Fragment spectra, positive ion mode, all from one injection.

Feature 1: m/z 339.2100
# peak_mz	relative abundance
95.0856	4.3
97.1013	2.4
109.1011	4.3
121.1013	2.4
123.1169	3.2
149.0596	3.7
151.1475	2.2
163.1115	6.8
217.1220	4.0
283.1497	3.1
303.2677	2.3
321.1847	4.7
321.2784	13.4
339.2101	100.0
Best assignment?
By mass alone: 151.1475 C11H19+, 123.1169 C9H15+, 121.1013 C9H13+, 109.1011 C8H13+, 97.1013 C7H13+, 95.0856 C7H11+. Elutes at 1143 s.

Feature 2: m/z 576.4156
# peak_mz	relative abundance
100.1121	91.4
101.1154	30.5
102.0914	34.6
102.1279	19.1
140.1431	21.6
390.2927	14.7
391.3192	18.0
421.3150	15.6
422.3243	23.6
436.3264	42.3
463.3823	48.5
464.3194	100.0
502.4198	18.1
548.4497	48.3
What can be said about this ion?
By mass alone: 140.1431 C9H18N+, 102.1279 C6H16N+, 100.1121 C6H14N+. Elutes at 1146 s.

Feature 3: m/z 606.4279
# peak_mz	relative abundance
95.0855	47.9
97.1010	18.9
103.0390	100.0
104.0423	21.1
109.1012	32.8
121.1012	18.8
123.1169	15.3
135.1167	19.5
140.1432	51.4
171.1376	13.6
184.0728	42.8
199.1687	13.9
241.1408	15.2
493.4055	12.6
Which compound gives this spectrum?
By mass alone: 140.1432 C9H18N+, 135.1167 C10H15+, 123.1169 C9H15+, 121.1012 C9H13+, 109.1012 C8H13+, 103.0390 C4H7O3+, 97.1010 C7H13+, 95.0855 C7H11+. Elutes at 1147 s.

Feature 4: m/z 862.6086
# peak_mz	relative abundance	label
133.0859	11.7	C6H13O3+
177.1118	2.1
255.2316	100.0	C16H31O2+
Best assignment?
Tentatively CCCCCCCCCCCCCC(=O)OCCOCCOCCOCCOCCOCCOCCOCCOCCOCCOCCOCCOCCOCCO or a related isomer (C42H84O16, [M+NH4]+). Class: Fatty Acyls. Estimated probability 0.52. Elutes at 1150 s.
Chance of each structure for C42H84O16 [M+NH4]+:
- CCCCCCCCCCCCCC(=O)OCCOCCOCCOCCOCCOCCOCCOCCOCCOCCOCCOCCOCCOCCO: 0.52
- something else: 0.48

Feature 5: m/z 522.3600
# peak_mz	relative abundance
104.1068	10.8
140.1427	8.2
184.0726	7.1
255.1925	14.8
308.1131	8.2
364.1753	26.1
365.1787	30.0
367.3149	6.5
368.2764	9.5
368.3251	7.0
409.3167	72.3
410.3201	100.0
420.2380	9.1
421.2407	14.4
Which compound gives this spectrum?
By mass alone: 140.1427 C9H18N+, 104.1068 C5H14NO+. Elutes at 1152 s.

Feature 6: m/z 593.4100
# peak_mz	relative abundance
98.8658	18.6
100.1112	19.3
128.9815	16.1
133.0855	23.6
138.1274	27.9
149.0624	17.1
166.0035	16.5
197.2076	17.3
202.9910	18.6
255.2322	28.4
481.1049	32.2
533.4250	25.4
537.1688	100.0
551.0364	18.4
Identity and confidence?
By mass alone: 138.1274 C9H16N+, 100.1112 C6H14N+. Elutes at 1154 s.

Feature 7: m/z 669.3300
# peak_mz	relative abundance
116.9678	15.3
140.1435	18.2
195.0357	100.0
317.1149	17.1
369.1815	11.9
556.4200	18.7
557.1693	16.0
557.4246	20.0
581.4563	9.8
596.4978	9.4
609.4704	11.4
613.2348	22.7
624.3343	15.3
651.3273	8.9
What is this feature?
By mass alone: 140.1435 C9H18N+. Elutes at 1159 s.

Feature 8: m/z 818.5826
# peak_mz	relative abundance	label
133.0859	10.5	C6H13O3+
255.2317	100.0	C16H31O2+
What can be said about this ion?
[M+NH4]+ of C40H80O15; probably CCCCCCCCCCCCCC(=O)OCCOCCOCCOCCOCCOCCOCCOCCOCCOCCOCCOCCOCCO or a near isomer. Estimated probability 0.77. Elutes at 1162 s.
Chance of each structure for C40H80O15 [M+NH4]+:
- CCCCCCCCCCCCCC(=O)OCCOCCOCCOCCOCCOCCOCCOCCOCCOCCOCCOCCOCCO: 0.77
- something else: 0.23

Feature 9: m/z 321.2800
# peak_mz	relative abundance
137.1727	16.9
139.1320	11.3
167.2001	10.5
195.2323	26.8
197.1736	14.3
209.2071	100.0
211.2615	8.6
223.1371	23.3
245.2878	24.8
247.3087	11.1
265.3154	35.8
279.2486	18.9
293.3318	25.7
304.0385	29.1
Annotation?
Tentative composition C21H37O2+. A better scan would help confirm this. Some main peaks are unassigned, so the spectrum may be mixed. Elutes at 1165 s.

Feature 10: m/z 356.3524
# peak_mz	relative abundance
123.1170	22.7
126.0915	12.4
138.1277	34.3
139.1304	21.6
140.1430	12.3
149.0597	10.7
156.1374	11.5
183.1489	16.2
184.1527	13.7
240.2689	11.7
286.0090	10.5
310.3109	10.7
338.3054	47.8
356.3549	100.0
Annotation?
Tentative composition C22H46NO2+. A better scan would help confirm this. Elutes at 1167 s.

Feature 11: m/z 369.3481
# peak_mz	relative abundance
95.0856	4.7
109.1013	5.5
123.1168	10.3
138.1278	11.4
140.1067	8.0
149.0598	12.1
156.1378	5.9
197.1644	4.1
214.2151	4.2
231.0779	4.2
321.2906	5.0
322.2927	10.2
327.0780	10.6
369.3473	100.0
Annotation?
By mass alone: 138.1278 C9H16N+, 123.1168 C9H15+, 109.1013 C8H13+, 95.0856 C7H11+. Elutes at 1168 s.

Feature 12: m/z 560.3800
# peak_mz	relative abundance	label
103.0390	100.0	C4H7O3+
121.0648	11.3	C8H9O+
133.0859	7.3	C6H13O3+
147.0651	9.6	C6H11O4+
147.0803	4.1	C10H11O+
165.0908	19.6	C10H13O2+
191.0920	2.5
209.1169	8.0	C12H17O3+
235.1174	7.6	C10H19O6+
247.2054	13.2	C17H27O+
291.2317	25.2	C19H31O2+
305.2472	2.3
417.2119	4.7	C20H33O9+ (C9H21N lost)
560.3839	5.9	C29H54NO9+ (precursor)
Best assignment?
Tentatively CCCCCCCCCc1ccc(OCCOCCOCCOCCOCCOCCOCC(=O)O)cc1 or a related isomer (C29H50O9, [M+NH4]+). Estimated probability 0.50. Elutes at 1168 s.
Chance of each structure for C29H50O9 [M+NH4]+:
- CCCCCCCCCc1ccc(OCCOCCOCCOCCOCCOCCOCC(=O)O)cc1: 0.20
- CCC(C)CCC(CC)c1ccc(OCCOCCOCCOCCOCCOCCOCC(=O)O)cc1: 0.06
- something else: 0.74

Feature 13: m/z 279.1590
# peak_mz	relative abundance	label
95.0854	5.1	C7H11+ (C9H12O4 lost)
109.1012	6.5	C8H13+ (C8H10O4 lost)
111.1169	2.2
121.1008	3.5
123.1166	4.7	C9H15+ (C7H8O4 lost)
125.0956	2.0
135.1167	2.5
137.1325	4.2	C10H17+ (C6H6O4 lost)
149.0232	100.0	C8H5O3+ (C8H18O lost)
149.1335	2.2
163.1477	2.3
177.1632	2.1
261.2211	5.7
261.2561	2.0
Identity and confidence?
C16H23O4+; most likely C16H22O4 as [M+H]+. No structure assigned. Estimated probability 0.95. Elutes at 1171 s.
Chance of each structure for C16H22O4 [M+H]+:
- Dibutyl phthalate, CCCCOC(=O)c1ccccc1C(=O)OCCCC: 0.30
- Diisobutyl phthalate, CC(C)COC(=O)c1ccccc1C(=O)OCC(C)C: 0.07
- MEHP, CCCCC(CC)COC(=O)c1ccccc1C(=O)O: 0.05
- something else: 0.58

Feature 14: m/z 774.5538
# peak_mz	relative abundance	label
133.0860	11.5	C6H13O3+
177.1120	2.3
255.2317	100.0	C16H31O2+
Best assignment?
Tentatively CCCCCCCCCCCCCC(=O)OCCOCCOCCOCCOCCOCCOCCOCCOCCOCCOCCOCCO or a related isomer (C38H76O14, [M+NH4]+). Estimated probability 0.51. Elutes at 1173 s.
Chance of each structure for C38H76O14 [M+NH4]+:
- CCCCCCCCCCCCCC(=O)OCCOCCOCCOCCOCCOCCOCCOCCOCCOCCOCCOCCO: 0.51
- something else: 0.49

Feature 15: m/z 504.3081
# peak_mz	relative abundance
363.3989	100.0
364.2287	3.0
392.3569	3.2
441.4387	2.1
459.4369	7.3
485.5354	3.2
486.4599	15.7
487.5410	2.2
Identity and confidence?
The ion is C25H47NO7P+. A better scan would help confirm this. Some main peaks are unassigned, so the spectrum may be mixed. Elutes at 1176 s.

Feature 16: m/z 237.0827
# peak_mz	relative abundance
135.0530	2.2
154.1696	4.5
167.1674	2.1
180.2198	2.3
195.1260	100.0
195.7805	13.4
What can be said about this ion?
Probably not a sample metabolite as such: calcium adduct ion, CaC8H21O3S+. A better scan would help confirm this. Estimated probability 0.91. Elutes at 1182 s.

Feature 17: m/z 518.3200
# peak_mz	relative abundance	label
104.1070	59.7	C5H14NO+
146.9817	3.8
379.3172	2.9
459.2476	100.0	C21H41NaO7P+ (C3H9N lost)
518.3214	23.0	C24H50NNaO7P+ (precursor)
Best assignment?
Probably LPC 16:0, C24H50NO7P, as [M+Na]+. Estimated probability 0.72. Elutes at 1188 s.

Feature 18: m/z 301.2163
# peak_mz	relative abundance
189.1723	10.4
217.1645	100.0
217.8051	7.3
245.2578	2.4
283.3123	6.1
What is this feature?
The ion is C20H29O2+. A better scan would help confirm this. Some main peaks are unassigned, so the spectrum may be mixed. Elutes at 1191 s.

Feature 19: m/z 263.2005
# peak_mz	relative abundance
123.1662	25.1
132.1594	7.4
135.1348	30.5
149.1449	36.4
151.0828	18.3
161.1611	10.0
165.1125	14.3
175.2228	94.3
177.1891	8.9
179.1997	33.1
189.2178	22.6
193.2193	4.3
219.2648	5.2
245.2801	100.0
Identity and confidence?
The ion is C17H27O2+. A better scan would help confirm this. Some main peaks are unassigned, so the spectrum may be mixed. Elutes at 1195 s.

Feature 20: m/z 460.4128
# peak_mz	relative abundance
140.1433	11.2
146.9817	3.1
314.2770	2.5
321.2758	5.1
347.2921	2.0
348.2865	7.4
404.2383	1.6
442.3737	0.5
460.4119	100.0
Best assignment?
Tentative composition C30H54NO2+. A better scan would help confirm this. Elutes at 1198 s.

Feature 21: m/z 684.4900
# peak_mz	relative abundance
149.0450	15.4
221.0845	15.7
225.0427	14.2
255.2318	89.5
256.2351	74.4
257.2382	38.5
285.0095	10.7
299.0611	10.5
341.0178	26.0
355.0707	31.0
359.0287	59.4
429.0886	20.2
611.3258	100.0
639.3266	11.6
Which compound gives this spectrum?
Reads as siloxane background ion. A better scan would help confirm this. Estimated probability 0.72. Elutes at 1200 s.

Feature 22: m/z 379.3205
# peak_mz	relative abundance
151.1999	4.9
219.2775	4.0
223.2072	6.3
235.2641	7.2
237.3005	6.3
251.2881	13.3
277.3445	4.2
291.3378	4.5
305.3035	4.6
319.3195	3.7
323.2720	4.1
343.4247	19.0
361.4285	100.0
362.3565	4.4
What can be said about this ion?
The ion is C24H43O3+. A better scan would help confirm this. Some main peaks are unassigned, so the spectrum may be mixed. Elutes at 1202 s.

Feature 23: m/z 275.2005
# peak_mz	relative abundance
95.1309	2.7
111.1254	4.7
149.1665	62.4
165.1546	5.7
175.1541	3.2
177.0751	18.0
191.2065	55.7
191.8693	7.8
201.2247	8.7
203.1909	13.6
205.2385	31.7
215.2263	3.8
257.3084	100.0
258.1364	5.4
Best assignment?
The ion is C18H27O2+. A better scan would help confirm this. Some main peaks are unassigned, so the spectrum may be mixed. Elutes at 1203 s.

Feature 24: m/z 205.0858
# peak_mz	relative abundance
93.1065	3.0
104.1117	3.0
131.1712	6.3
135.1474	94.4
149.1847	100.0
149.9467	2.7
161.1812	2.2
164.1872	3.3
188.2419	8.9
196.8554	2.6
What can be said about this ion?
The ion is C12H13O3+. A better scan would help confirm this. Some main peaks are unassigned, so the spectrum may be mixed. Elutes at 1210 s.

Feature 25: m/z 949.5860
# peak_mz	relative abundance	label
251.2029	5.2
307.2565	10.6
363.3115	48.9	C20H43O5+
363.9591	3.6
419.3751	52.9	C24H51O5+
475.4491	100.0	C32H59O2+
476.3870	3.1
Which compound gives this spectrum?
Tentative composition C56H87O8P2+. A better scan would help confirm this. Estimated probability 0.74. Elutes at 1212 s.
Chance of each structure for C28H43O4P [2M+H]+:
- bis(2,4-ditert-butylphenyl) hydrogen phosphate, CC(C)(C)c1ccc(OP(=O)(O)Oc2ccc(C(C)(C)C)cc2C(C)(C)C)c(C(C)(C)C)c1: 0.29
- bis(2,6-ditert-butylphenyl) hydrogen phosphate, CC(C)(C)c1cccc(C(C)(C)C)c1OP(=O)(O)Oc1c(C(C)(C)C)cccc1C(C)(C)C: 0.03
- something else: 0.68

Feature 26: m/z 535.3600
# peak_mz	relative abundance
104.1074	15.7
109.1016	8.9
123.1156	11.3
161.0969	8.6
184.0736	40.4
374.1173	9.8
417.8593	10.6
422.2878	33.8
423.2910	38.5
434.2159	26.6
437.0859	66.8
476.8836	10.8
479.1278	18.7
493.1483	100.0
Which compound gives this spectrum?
By mass alone: 109.1016 C8H13+, 104.1074 C5H14NO+. Often a marker: 104.1074 (choline); isomers are possible. Elutes at 1213 s.

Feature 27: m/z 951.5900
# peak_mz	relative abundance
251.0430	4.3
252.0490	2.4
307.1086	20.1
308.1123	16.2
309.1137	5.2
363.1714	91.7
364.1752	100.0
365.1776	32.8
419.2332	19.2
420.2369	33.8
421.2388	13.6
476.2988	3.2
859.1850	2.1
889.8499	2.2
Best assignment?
Tentative composition C56H87O8P2+. The selected precursor is its M+2 isotope peak. Estimated probability 0.57. Elutes at 1215 s.

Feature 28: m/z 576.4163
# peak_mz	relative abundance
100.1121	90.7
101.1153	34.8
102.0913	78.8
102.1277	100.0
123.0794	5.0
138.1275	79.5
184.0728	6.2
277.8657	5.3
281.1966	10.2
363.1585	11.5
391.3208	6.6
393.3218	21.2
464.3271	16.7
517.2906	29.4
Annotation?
By mass alone: 138.1275 C9H16N+, 102.1277 C6H16N+, 100.1121 C6H14N+. Elutes at 1219 s.

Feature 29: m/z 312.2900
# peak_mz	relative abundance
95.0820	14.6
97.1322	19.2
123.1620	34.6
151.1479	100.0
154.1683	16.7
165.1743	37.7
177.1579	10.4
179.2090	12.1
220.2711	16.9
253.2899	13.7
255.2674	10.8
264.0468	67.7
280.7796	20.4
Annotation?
The ion is C19H38NO2+. Some main peaks are unassigned, so the spectrum may be mixed. Elutes at 1229 s.

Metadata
Species: Homo sapiens
Instrument: LTQ Orbitrap Velos
Treatment: icMERS-CoV infection
Method: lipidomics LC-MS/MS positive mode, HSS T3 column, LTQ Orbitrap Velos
Time: 24 h
Material: primary human airway epithelial cells
Data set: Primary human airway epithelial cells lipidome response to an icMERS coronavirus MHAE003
